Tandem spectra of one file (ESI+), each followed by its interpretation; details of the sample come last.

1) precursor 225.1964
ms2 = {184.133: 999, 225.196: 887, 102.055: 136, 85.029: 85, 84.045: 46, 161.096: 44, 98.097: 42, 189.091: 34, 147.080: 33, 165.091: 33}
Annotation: Best ion formula, uncertain: C13H25N2O+. The call may need more than this one scan. Some main peaks are unassigned, so the spectrum may be mixed. Retention 2.3 min.

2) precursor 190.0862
ms2 = {130.065: (999, "C9H8N+ (loss of C2H4O2)"), 144.081: (677, "C10H10N+ (loss of CH2O2)"), 166.943: 521, 172.076: (360, "C11H10NO+ (loss of H2O)"), 118.065: (212, "C8H8N+ (loss of C3H4O2)"), 107.906: 208, 190.086: (205, "C11H12NO2+ (precursor)"), 143.927: 126, 148.933: 91, 113.964: 81}
Annotation: Likely formula C11H11NO2 ([M+H]+, ion C11H12NO2+). Class: Indoles and derivatives. (p = 0.86). Retention 2.3 min.
Ranked candidates for C11H11NO2 [M+H]+: 2-hydroxy-3-(1H-indol-3-yl)propanal, O=CC(O)Cc1c[nH]c2ccccc12 (0.24) | 2-hydroxy-3-(1H-indol-2-yl)propanal, O=CC(O)Cc1cc2ccccc2[nH]1 (0.05) | not listed (0.71)

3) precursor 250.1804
ms2 = {232.170: (999, "C15H22NO+ (loss of H2O)"), 233.084: 381, 119.049: (249, "C8H7O+"), 250.180: (221, "C15H24NO2+ (precursor)"), 187.079: 156, 215.074: 75, 95.086: (73, "C7H11+"), 137.060: (64, "C8H9O2+"), 81.070: (58, "C6H9+"), 215.128: 42}
Annotation: Likely formula C15H23NO2 ([M+H]+, ion C15H24NO2+). (p = 0.85). Retention 2.3 min.

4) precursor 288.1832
ms2 = {235.133: (999, "C14H19O3+ (loss of 2 H2O + NH3)"), 253.144: (944, "C14H21O4+ (loss of H2O + NH3)"), 270.149: 875, 225.092: 833, 137.060: (642, "C8H9O2+"), 113.060: (592, "C6H9O2+"), 139.075: (529, "C8H11O2+"), 217.123: (527, "C14H17O2+ (loss of H9NO3)"), 97.065: (360, "C6H9O+"), 189.127: (340, "C13H17O+ (loss of CH9NO4)")}
Annotation: Best ion formula, uncertain: C14H26NO5+. This scan alone may not settle the call. (p = 0.71). Retention 2.4 min.

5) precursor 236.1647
ms2 = {130.123: (999, "C7H16NO+"), 107.049: (363, "C7H7O+"), 236.165: (285, "C14H22NO2+ (precursor)"), 83.086: 25}
Annotation: Likely formula C14H21NO2 ([M+H]+, ion C14H22NO2+). (p = 0.83). Retention 2.6 min.

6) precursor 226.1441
ms2 = {191.107: (999, "C12H15O2+ (loss of H2O + NH3)"), 209.117: (366, "C12H17O3+ (loss of NH3)"), 131.086: (219, "C10H11+ (loss of C2H9NO3)"), 173.096: (161, "C12H13O+ (loss of 2 H2O + NH3)"), 226.146: (119, "C12H20NO3+ (precursor)"), 145.101: (63, "C11H13+ (loss of CH7NO3)"), 163.112: 39, 155.086: 22}
Annotation: Likely formula C12H16O3 ([M+NH4]+, ion C12H20NO3+). This scan alone may not settle the call. (p = 0.92). Retention 2.6 min.

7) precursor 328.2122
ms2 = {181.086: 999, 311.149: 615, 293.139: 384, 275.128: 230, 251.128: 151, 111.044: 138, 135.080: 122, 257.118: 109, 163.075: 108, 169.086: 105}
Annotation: Unassigned. Retention 2.7 min.

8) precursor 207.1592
ms2 = {89.060: (999, "C4H9O2+"), 189.091: 161, 101.096: (150, "C6H13O+"), 133.086: (130, "C6H13O3+ (loss of C4H10O)"), 143.086: 119, 147.081: 110, 151.097: (84, "C6H15O4+ (loss of C4H8)"), 83.086: (76, "C6H11+"), 161.096: 69, 129.070: 66}
Annotation: [M+H]+ of C10H22O4; probably Triethylene glycol monobutyl ether, CCCCOCCOCCOCCO or a near isomer. (p = 0.71). Retention 2.7 min.
Ranked candidates for C10H22O4 [M+H]+: Triethylene glycol monobutyl ether, CCCCOCCOCCOCCO (0.26) | not listed (0.74)

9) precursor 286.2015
ms2 = {107.049: (999, "C7H7O+"), 251.128: 672, 241.086: 522, 119.049: (373, "C8H7O+"), 269.139: 280, 233.117: 263, 213.168: 231, 137.060: (222, "C8H9O2+"), 155.070: (211, "C8H11O3+"), 97.065: (181, "C6H9O+")}
Annotation: Best ion formula, uncertain: C15H28NO4+. (p = 0.72). Retention 2.7 min.

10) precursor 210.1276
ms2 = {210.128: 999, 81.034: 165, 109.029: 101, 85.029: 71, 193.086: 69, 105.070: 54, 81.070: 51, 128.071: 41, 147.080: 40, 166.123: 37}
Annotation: Fragments with one fitting formula: 105.070 C8H9+, 81.070 C6H9+. Retention 2.8 min.

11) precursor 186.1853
ms2 = {97.101: (999, "C7H13+ (loss of C4H11NO)"), 186.185: (948, "C11H24NO+ (precursor)"), 90.091: (902, "C4H12NO+ (loss of C7H12)"), 88.076: (89, "C4H10NO+ (loss of C7H14)"), 81.070: 28}
Annotation: Likely formula C11H23NO ([M+H]+, ion C11H24NO+). (p = 0.80). Retention 2.8 min.

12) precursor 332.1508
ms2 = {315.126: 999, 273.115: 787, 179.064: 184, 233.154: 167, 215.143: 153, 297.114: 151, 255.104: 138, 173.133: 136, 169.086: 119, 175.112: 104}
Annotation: Losses from the precursor: NH3 to 315.126, H2O + NH3 to 297.114. Fragments with one fitting formula: 173.133 C13H17+. Retention 2.8 min.

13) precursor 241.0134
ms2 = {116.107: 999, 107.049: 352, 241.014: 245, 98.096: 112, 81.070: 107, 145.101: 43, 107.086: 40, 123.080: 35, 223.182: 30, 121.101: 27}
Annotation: Not annotated. Retention 2.8 min.

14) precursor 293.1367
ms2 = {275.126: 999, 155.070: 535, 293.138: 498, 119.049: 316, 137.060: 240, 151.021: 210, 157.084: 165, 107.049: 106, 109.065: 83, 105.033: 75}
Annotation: Losses from the precursor: H2O to 275.126. Formula candidates: C14H20F3O3+, score 0.21; C14H22NaO5+, score 0.15. Retention 2.8 min.

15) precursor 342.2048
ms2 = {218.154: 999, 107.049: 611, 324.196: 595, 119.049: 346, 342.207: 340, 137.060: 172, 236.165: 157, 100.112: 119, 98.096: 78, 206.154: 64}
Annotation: Losses from the precursor: H2O to 324.196. Formula candidates: C21H28NO3+, score 0.90. Top candidate: [M+H]+ of C21H27NO3. Assuming C21H28NO3+: fragments: 324.196 C21H26NO2+, 236.165 C14H22NO2+, 218.154 C14H20NO+, 206.154 C13H20NO+, 137.060 C8H9O2+, 119.049 C8H7O+, 107.049 C7H7O+, 100.112 C6H14N+, 98.096 C6H12N+. Retention 2.9 min.

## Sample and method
Organism: Marinobacter
Acquired on: Q Exactive
Study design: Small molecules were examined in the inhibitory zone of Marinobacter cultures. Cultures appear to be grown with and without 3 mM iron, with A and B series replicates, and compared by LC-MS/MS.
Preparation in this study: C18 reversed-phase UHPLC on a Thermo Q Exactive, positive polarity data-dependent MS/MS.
Treatment: iron 3 mM
Study: Bacterial inhibitory zone exp 20190118
Accession: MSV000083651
